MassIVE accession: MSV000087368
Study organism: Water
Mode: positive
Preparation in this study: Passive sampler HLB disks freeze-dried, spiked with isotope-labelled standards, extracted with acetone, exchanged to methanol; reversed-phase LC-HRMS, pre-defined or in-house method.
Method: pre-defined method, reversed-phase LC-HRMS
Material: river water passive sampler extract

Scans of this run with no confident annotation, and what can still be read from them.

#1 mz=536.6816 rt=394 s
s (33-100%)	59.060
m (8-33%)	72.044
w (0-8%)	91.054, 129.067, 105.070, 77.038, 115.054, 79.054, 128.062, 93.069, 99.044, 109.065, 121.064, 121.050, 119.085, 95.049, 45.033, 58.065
By mass alone: 72.044 C3H6NO+, 59.060 C2H7N2+.

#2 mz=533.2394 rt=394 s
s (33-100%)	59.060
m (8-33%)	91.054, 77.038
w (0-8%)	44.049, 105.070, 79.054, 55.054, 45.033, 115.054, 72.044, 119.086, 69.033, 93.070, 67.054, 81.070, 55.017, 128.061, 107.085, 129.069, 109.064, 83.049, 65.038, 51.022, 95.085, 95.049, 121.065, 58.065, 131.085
By mass alone: 105.070 C8H9+, 91.054 C7H7+, 79.054 C6H7+, 77.038 C6H5+, 59.060 C2H7N2+, 55.054 C4H7+.

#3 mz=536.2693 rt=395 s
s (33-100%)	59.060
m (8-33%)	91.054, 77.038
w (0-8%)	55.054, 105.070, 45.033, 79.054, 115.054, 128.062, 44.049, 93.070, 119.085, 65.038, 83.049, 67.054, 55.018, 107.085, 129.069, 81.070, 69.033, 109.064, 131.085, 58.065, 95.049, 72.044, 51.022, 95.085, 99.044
By mass alone: 105.070 C8H9+, 91.054 C7H7+, 79.054 C6H7+, 77.038 C6H5+, 59.060 C2H7N2+, 55.054 C4H7+. Ranked ion formulas (unconfirmed): C37H34N3O+, score 0.47.

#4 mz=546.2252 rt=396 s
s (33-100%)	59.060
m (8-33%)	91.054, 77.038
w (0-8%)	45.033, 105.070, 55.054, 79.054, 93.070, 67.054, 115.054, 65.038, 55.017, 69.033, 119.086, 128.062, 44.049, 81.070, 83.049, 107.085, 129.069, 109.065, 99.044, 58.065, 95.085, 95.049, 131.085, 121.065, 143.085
By mass alone: 105.070 C8H9+, 91.054 C7H7+, 79.054 C6H7+, 77.038 C6H5+, 59.060 C2H7N2+, 55.054 C4H7+.

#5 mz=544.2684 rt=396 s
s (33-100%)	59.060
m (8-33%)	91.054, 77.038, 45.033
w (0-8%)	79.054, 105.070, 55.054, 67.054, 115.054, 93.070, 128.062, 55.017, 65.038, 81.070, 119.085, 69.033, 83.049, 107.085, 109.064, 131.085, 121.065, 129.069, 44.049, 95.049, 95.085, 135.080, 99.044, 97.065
By mass alone: 105.070 C8H9+, 91.054 C7H7+, 79.054 C6H7+, 77.038 C6H5+, 59.060 C2H7N2+, 55.054 C4H7+. Ranked ion formulas (unconfirmed): C25H42N3O8S+, score 0.20.

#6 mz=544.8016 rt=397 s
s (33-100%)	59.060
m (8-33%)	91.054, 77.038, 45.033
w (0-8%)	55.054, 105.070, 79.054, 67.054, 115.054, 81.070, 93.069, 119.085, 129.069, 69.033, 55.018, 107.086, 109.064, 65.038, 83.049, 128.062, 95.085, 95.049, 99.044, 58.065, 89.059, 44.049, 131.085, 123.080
By mass alone: 105.070 C8H9+, 91.054 C7H7+, 79.054 C6H7+, 77.038 C6H5+, 59.060 C2H7N2+, 55.054 C4H7+.

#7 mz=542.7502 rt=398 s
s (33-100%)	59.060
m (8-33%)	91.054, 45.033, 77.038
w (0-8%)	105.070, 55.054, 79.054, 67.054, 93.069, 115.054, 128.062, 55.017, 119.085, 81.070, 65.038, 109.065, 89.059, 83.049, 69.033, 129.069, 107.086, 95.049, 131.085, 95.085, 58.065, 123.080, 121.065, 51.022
By mass alone: 105.070 C8H9+, 91.054 C7H7+, 79.054 C6H7+, 77.038 C6H5+, 59.060 C2H7N2+, 55.054 C4H7+.

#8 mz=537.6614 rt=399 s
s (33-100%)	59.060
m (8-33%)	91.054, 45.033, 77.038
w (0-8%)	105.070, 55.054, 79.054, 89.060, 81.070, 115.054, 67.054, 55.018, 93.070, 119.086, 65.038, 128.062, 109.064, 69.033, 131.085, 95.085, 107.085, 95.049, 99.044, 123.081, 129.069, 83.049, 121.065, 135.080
By mass alone: 115.054 C9H7+, 105.070 C8H9+, 91.054 C7H7+, 89.060 C4H9O2+, 81.070 C6H9+, 79.054 C6H7+, 77.038 C6H5+, 67.054 C5H7+, 59.060 C2H7N2+, 55.054 C4H7+.

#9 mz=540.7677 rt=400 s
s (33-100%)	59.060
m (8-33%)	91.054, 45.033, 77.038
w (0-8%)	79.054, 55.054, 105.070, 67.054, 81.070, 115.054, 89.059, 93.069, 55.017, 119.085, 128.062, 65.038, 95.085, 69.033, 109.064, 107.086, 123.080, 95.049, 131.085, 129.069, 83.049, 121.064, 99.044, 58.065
By mass alone: 115.054 C9H7+, 105.070 C8H9+, 91.054 C7H7+, 81.070 C6H9+, 79.054 C6H7+, 77.038 C6H5+, 67.054 C5H7+, 59.060 C2H7N2+.

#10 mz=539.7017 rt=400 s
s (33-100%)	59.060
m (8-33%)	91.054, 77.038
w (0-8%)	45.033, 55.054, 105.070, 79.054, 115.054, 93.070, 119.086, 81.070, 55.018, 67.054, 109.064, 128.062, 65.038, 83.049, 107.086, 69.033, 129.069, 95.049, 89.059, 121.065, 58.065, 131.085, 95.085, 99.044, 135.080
By mass alone: 115.054 C9H7+, 105.070 C8H9+, 93.070 C7H9+, 91.054 C7H7+, 79.054 C6H7+, 77.038 C6H5+, 59.060 C2H7N2+, 55.054 C4H7+.

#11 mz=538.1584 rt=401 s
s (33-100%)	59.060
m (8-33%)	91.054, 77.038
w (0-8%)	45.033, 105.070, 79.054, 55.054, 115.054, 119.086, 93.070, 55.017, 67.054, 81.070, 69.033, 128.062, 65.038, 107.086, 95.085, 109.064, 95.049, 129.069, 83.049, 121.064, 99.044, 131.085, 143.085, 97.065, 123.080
By mass alone: 115.054 C9H7+, 105.070 C8H9+, 91.054 C7H7+, 79.054 C6H7+, 77.038 C6H5+, 59.060 C2H7N2+.

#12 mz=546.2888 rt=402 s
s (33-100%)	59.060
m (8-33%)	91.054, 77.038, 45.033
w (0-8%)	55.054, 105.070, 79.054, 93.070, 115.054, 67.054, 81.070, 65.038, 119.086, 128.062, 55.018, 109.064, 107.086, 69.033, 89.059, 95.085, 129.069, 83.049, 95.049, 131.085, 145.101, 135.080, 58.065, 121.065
By mass alone: 115.054 C9H7+, 105.070 C8H9+, 93.070 C7H9+, 91.054 C7H7+, 79.054 C6H7+, 77.038 C6H5+, 67.054 C5H7+, 59.060 C2H7N2+, 55.054 C4H7+.

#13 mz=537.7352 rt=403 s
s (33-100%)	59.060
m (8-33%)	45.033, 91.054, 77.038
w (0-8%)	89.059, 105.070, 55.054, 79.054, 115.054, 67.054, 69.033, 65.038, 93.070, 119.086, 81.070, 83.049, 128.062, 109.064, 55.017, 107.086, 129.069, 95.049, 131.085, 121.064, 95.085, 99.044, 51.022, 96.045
By mass alone: 115.054 C9H7+, 105.070 C8H9+, 91.054 C7H7+, 89.059 C4H9O2+, 79.054 C6H7+, 77.038 C6H5+, 59.060 C2H7N2+, 55.054 C4H7+.

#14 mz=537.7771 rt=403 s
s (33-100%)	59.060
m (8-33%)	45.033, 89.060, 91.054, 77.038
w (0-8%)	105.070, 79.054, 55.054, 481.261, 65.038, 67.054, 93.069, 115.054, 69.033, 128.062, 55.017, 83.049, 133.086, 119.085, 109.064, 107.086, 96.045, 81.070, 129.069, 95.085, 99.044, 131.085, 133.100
By mass alone: 105.070 C8H9+, 91.054 C7H7+, 89.060 C4H9O2+, 79.054 C6H7+, 77.038 C6H5+, 65.038 C5H5+, 59.060 C2H7N2+, 55.054 C4H7+.

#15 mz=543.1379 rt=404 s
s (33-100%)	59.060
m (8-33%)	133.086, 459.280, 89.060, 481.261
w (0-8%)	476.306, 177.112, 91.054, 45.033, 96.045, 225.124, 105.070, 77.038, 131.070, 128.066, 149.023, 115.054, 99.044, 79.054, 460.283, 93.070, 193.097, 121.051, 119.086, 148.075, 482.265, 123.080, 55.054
By mass alone: 89.060 C4H9O2+, 59.060 C2H7N2+.

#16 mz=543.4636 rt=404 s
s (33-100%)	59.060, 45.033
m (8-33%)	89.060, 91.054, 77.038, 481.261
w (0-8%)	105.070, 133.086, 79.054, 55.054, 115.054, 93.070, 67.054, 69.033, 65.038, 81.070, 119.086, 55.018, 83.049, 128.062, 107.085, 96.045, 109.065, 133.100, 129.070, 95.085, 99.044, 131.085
By mass alone: 115.054 C9H7+, 105.070 C8H9+, 93.070 C7H9+, 91.054 C7H7+, 89.060 C4H9O2+, 79.054 C6H7+, 77.038 C6H5+, 67.054 C5H7+, 59.060 C2H7N2+, 55.054 C4H7+.

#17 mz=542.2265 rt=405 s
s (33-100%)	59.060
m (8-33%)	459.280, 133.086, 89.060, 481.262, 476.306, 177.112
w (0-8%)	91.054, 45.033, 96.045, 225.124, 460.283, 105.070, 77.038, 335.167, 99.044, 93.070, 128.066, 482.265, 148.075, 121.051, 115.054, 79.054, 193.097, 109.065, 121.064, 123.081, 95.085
By mass alone: 91.054 C7H7+, 89.060 C4H9O2+, 59.060 C2H7N2+.

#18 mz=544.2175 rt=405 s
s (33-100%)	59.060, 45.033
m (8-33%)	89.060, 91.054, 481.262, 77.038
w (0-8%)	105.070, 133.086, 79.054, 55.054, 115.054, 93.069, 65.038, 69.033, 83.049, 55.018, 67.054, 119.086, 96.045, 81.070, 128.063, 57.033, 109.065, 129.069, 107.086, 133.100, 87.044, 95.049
By mass alone: 115.054 C9H7+, 105.070 C8H9+, 91.054 C7H7+, 89.060 C4H9O2+, 79.054 C6H7+, 77.038 C6H5+, 59.060 C2H7N2+, 55.054 C4H7+.

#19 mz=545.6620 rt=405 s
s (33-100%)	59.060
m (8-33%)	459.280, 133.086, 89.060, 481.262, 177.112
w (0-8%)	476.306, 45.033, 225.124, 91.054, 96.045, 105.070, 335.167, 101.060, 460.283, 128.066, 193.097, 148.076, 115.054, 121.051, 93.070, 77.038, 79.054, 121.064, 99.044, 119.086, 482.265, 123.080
By mass alone: 89.060 C4H9O2+, 59.060 C2H7N2+.
